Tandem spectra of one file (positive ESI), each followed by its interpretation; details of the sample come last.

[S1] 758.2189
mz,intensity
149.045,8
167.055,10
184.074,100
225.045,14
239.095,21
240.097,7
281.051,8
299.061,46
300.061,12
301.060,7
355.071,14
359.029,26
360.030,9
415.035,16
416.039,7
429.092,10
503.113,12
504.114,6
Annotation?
Likely siloxane background ion. It comes off at 608 s.

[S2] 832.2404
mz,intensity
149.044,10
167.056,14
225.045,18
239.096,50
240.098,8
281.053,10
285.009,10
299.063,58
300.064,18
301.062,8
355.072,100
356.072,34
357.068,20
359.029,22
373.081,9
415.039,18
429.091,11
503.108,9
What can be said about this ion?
Likely siloxane background ion. It comes off at 758 s.

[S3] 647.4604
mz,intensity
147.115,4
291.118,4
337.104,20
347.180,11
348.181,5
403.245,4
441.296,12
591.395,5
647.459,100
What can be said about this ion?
The ion is C42H64O3P+. It comes off at 584 s.

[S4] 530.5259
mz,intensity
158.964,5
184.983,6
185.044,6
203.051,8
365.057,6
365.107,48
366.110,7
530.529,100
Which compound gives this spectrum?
Ion formula probably C34H69NNaO+. Another ion of the same compound would help confirm this. It comes off at 716 s.

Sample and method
Source given for the study: food metagenome
MS platform: maXis
Food category: beverage_alcoholic
Extract: ethanol-water (9:1)
Setting: liquid
Material: beverage
Method: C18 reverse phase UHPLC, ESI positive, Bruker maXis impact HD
Title: GFOP - Food - Beverage - Data set 1
